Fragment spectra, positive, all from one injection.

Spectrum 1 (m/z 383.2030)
strong (>30%): 383.203 [precursor]
medium (5-30%): 267.120 [C12H20NaO5+] 327.141 [C14H24NaO7+]
weak (<5%): 207.063 [C9H12NaO4+] 225.073 253.068 [C10H14NaO6+] 268.123 271.078 281.136 [C13H22NaO5+] 282.139 328.144
Call: [M+Na]+ of C18H32O7, probably Tributyl citrate, CCCCOC(=O)CC(O)(CC(=O)OCCCC)C(=O)OCCCC. Class: Carboxylic acids and derivatives. (p = 0.86). Observed at 581 s.
Structure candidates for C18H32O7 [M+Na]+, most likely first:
  Tributyl citrate, CCCCOC(=O)CC(O)(CC(=O)OCCCC)C(=O)OCCCC 86%
  tris(2-methylpropyl) 2-hydroxypropane-1,2,3-tricarboxylate, CC(C)COC(=O)CC(O)(CC(=O)OCC(C)C)C(=O)OCC(C)C 6%
  something else 8%

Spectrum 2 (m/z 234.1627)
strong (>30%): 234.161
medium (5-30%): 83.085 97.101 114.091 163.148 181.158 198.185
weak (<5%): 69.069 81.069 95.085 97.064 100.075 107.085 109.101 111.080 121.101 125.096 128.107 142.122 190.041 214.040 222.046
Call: Fragments with one fitting formula: 163.148 C12H19+, 142.122 C8H16NO+, 128.107 C7H14NO+, 114.091 C6H12NO+, 100.075 C5H10NO+, 97.101 C7H13+, 83.085 C6H11+, 69.069 C5H9+. Formula: undetermined. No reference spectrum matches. Observed at 521 s.

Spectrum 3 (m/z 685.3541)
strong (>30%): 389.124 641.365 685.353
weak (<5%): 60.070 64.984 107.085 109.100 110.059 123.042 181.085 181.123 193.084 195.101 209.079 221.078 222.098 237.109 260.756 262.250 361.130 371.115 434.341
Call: Tentative composition C36H54NaO11+. This scan alone may not settle the call. Observed at 548 s.

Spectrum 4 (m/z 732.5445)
strong (>30%): 59.050 [C3H7O+] 117.090 [C6H13O2+]
medium (5-30%): 59.047 99.081 [C6H11O+] 115.075 [C6H11O2+] 139.075 [C8H11O2+] 151.075 [C9H11O2+] 153.091 [C9H13O2+] 175.132 [C9H19O3+] 225.074 [C11H13O5+] 233.176 271.307
weak (<5%): 95.086 [C7H11+] 115.039 [C5H7O3+] 125.096 [C8H13O+] 156.826 200.189 227.834 272.087 298.042 342.247 530.629
Call: [M+NH4]+ of C36H74O13, probably PPG (12), CC(O)COC(C)COC(C)COC(C)COC(C)COC(C)COC(C)COC(C)COC(C)COC(C)COC(C)COC(C)CO. Class: Organooxygen compounds. (p = 0.85). Observed at 546 s.
Structure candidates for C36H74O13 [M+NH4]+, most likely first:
  PPG (12), CC(O)COC(C)COC(C)COC(C)COC(C)COC(C)COC(C)COC(C)COC(C)COC(C)COC(C)COC(C)CO 85%
  something else 15%

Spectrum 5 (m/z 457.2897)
strong (>30%): 425.264 [C22H37N2O6+]
medium (5-30%): 239.138 [C12H19N2O3+] 242.138 [C12H20NO4+] 355.222 [C18H31N2O5+] 457.296
weak (<5%): 271.165 [C13H23N2O4+] 289.176 325.211
Call: Tentative composition C23H41N2O7+. (p = 0.64). Observed at 569 s.

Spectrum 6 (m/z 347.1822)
strong (>30%): 347.182 [precursor]
weak (<5%): 81.070 [C6H9+] 93.070 [C7H9+] 95.085 [C7H11+] 109.064 [C7H9O+] 109.101 [C8H13+] 121.101 [C9H13+] 123.080 [C8H11O+] 123.117 [C9H15+] 133.101 [C10H13+] 135.117 [C10H15+] 147.117 [C11H15+] 149.132 [C11H17+] 151.112 [C10H15O+] 173.132 [C13H17+] 287.200 301.215 301.252 303.195 329.174 329.210 329.247
Call: Tentative composition C18H28NaO5+. This scan alone may not settle the call. (p = 0.69). Observed at 560 s.
Structure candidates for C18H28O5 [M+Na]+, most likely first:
  Hymeglusin, CC(=CC(=O)O)C=C(C)CC(C)CCCCC1OC(=O)C1CO 22%
  something else 78%

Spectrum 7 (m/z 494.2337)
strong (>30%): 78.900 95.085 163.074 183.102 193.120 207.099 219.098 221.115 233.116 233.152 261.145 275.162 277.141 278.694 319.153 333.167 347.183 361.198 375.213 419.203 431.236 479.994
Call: Fragments with one fitting formula: 95.085 C7H11+. Formula: undetermined. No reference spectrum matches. Observed at 554 s.

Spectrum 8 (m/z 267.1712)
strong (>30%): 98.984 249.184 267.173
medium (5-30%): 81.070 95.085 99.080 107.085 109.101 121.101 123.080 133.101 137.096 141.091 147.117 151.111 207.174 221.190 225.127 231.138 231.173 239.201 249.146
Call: Fragments with one fitting formula: 151.111 C10H15O+, 147.117 C11H15+, 141.091 C8H13O2+, 137.096 C9H13O+, 133.101 C10H13+, 123.080 C8H11O+, 121.101 C9H13+, 109.101 C8H13+, 107.085 C8H11+, 99.080 C6H11O+, 95.085 C7H11+, 81.070 C6H9+. Formula: undetermined. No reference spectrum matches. Observed at 554 s.

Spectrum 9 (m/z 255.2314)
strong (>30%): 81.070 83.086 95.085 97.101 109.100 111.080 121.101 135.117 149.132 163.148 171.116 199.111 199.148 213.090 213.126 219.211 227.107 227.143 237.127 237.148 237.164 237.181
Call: Tentative composition C16H31O2+. Observed at 551 s.

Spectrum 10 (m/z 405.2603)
strong (>30%): 405.261 [precursor]
weak (<5%): 69.070 [C5H9+] 81.070 [C6H9+] 95.085 [C7H11+] 107.086 [C8H11+] 109.101 [C8H13+] 121.101 [C9H13+] 123.116 [C9H15+] 133.101 [C10H13+] 137.132 [C10H17+] 145.101 [C11H13+] 149.132 [C11H17+] 163.112 [C11H15O+] 177.128 [C12H17O+] 205.122 [C13H17O2+] 247.134 345.241 [C22H33O3+] 347.254 [C20H36NaO3+] 359.257 359.294 387.250 387.289
Call: Tentative composition C22H38NaO5+. This scan alone may not settle the call. (p = 0.86). Observed at 580 s.
Structure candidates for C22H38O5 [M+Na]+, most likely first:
  misoprostol, CCCCC(C)(O)CC=CC1C(O)CC(=O)C1CCCCCCC(=O)OC 21%
  something else 79%

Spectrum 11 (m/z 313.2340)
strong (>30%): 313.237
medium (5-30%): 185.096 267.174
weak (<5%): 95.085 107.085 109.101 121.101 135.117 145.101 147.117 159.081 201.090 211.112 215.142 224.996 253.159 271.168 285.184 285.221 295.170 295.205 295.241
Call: Fragments with one fitting formula: 109.101 C8H13+, 107.085 C8H11+, 95.085 C7H11+. Formula: undetermined. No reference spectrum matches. Observed at 569 s.

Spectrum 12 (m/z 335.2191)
strong (>30%): 335.218 [precursor]
weak (<5%): 81.070 [C6H9+] 95.085 [C7H11+] 107.085 [C8H11+] 109.101 [C8H13+] 121.101 [C9H13+] 123.080 [C8H11O+] 123.116 [C9H15+] 133.101 [C10H13+] 135.116 [C10H15+] 137.096 [C9H13O+] 147.116 [C11H15+] 149.131 [C11H17+] 163.111 [C11H15O+] 165.090 [C10H13O2+] 165.126 [C11H17O+] 275.199 [C18H27O2+] 289.214 299.198 317.173 317.209 317.245
Call: Tentative composition C18H32NaO4+. This scan alone may not settle the call. (p = 0.76). Observed at 539 s.

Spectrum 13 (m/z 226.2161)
strong (>30%): 144.138 [C8H18NO+] 226.216 [precursor]
weak (<5%): 83.085
Call: Likely formula C14H27NO ([M+H]+, ion C14H28NO+). (p = 0.87). Observed at 544 s.

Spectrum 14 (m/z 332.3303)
strong (>30%): 332.330 [precursor]
medium (5-30%): 240.268 [C16H34N+]
weak (<5%): 91.054 [C7H7+] 119.085 [C9H11+] 314.216
Call: Likely Benzyl-dimethyl-tetradecylammonium, CCCCCCCCCCCCCC[N+](C)(C)Cc1ccccc1 or a close isomer (C23H42N, [M]+). Class: Benzene and substituted derivatives. (p = 0.90). Observed at 565 s.
Structure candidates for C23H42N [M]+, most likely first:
  Benzyl-dimethyl-tetradecylammonium, CCCCCCCCCCCCCC[N+](C)(C)Cc1ccccc1 48%
  benzyl-dimethyl-tetradecan-3-ylazanium, CCCCCCCCCCCC(CC)[N+](C)(C)Cc1ccccc1 4%
  benzyl-dodecyl-diethylazanium, CCCCCCCCCCCC[N+](CC)(CC)Cc1ccccc1 3%
  something else 45%

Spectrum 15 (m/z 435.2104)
strong (>30%): 146.981 [C2H5NaO4P+] 335.122 [C12H25NaO7P+]
medium (5-30%): 81.070 [C6H9+] 95.086 [C7H11+] 109.101 [C8H13+] 121.101 [C9H13+] 123.117 [C9H15+] 125.096 [C8H13O+] 133.101 [C10H13+] 135.117 [C10H15+] 151.112 160.961 [C2H3NaO5P+] 161.133 203.045 217.023 [C6H11NaO5P+] 235.033 [C6H13NaO6P+] 235.132 [C14H19O3+] 279.157 [C16H23O4+] 321.204 333.204 375.250 417.300
Call: Tentatively bis(2-butoxyethyl) 2-(4-oxobutoxy)ethyl phosphate, CCCCOCCOP(=O)(OCCOCCCC)OCCOCCCC=O (C18H37O8P, [M+Na]+). Class: Organic phosphoric acids and derivatives. (p = 0.67). Observed at 572 s.
Structure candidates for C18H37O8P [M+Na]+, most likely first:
  bis(2-butoxyethyl) 2-(4-oxobutoxy)ethyl phosphate, CCCCOCCOP(=O)(OCCOCCCC)OCCOCCCC=O 67%
  something else 33%

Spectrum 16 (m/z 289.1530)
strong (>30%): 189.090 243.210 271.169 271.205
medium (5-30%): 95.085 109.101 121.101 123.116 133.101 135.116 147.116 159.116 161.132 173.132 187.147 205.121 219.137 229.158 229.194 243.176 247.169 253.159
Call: Composition C12H27NaO4P+; not identified further. This scan alone may not settle the call. Observed at 555 s.

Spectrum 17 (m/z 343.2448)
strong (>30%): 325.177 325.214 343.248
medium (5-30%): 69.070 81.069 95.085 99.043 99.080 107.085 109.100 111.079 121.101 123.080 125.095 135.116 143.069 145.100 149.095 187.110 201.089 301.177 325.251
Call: Composition C17H36NaO5+; not identified further. Another ion of the same compound would help confirm this. Observed at 544 s.

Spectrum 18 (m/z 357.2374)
strong (>30%): 325.211 [C17H29N2O4+]
medium (5-30%): 81.070 [C6H9+] 83.086 [C6H11+] 85.101 [C6H13+] 95.085 [C7H11+] 109.100 [C8H13+] 111.080 [C7H11O+] 121.101 [C9H13+] 123.117 [C9H15+] 125.096 [C8H13O+] 143.070 [C7H11O3+] 189.113 255.170 [C13H23N2O3+] 297.149 297.185 311.201 325.178 339.159 339.196 339.233
weak (<5%): 113.096 [C7H13O+] 141.127 [C9H17O+]
Call: Tentative composition C18H33N2O5+. This scan alone may not settle the call. (p = 0.73). Observed at 527 s.

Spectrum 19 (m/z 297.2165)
strong (>30%): 297.217 [precursor]
medium (5-30%): 267.206 [C15H27N2O2+] 279.194 279.231
weak (<5%): 81.070 [C6H9+] 93.069 [C7H9+] 95.085 [C7H11+] 109.101 [C8H13+] 113.060 [C6H9O2+] 121.101 [C9H13+] 123.117 [C9H15+] 135.117 [C10H15+] 138.127 [C9H16N+] 139.112 [C9H15O+] 142.086 [C7H12NO2+] 149.096 [C10H13O+] 153.090 [C9H13O2+] 209.190 [C14H25O+] 243.211 261.185 261.221 269.154
Call: Tentative composition C16H29N2O3+. This spectrum alone may not be enough to confirm it. (p = 0.66). Observed at 517 s.

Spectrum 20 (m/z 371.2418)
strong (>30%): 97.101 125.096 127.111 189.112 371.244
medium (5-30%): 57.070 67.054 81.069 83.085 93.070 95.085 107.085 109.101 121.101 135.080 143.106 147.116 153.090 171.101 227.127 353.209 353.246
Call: Formula candidates: C20H35O6+ (88% of fragment height). Assuming C20H35O6+: assigned ions: 227.127 C12H19O4+, 189.112 C9H17O4+, 171.101 C9H15O3+, 153.090 C9H13O2+, 147.116 C11H15+, 143.106 C8H15O2+, 135.080 C9H11O+, 127.111 C8H15O+, 125.096 C8H13O+, 121.101 C9H13+, 109.101 C8H13+, 107.085 C8H11+, 97.101 C7H13+, 95.085 C7H11+, 93.070 C7H9+, 83.085 C6H11+, 81.069 C6H9+, 67.054 C5H7+, 57.070 C4H9+. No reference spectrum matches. Observed at 535 s.

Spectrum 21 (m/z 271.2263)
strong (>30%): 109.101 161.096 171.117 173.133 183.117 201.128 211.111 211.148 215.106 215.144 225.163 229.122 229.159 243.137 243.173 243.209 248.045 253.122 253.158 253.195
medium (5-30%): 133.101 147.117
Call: Tentative composition C16H31O3+. This scan alone may not settle the call. Observed at 563 s.

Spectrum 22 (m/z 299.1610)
strong (>30%): 57.070 [C4H9+] 83.085 [C6H11+] 101.096 [C6H13O+] 143.010 [C2H8O5P+] 199.073 [C6H16O5P+] 299.164 [precursor]
medium (5-30%): 55.055 [C4H7+] 81.069 [C6H9+] 95.085 [C7H11+] 98.984 [H4O4P+] 109.101 [C8H13+] 121.101 [C9H13+] 132.995 145.101 [C11H13+] 171.116 211.148 239.143 239.179 253.158 253.194 281.156 281.189
Call: Likely Bis(2-butoxyethyl) hydrogen phosphate, CCCCOCCOP(=O)(O)OCCOCCCC or a close isomer (C12H27O6P, [M+H]+). Class: Organic phosphoric acids and derivatives. (p = 0.79). Observed at 575 s.
Structure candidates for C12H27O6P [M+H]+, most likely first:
  Bis(2-butoxyethyl) hydrogen phosphate, CCCCOCCOP(=O)(O)OCCOCCCC 29%
  something else 71%

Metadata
Source given for the study: environmental samples
Instrument: LTQ Orbitrap Elite
This injection: material: sea spray aerosol on filter
Project: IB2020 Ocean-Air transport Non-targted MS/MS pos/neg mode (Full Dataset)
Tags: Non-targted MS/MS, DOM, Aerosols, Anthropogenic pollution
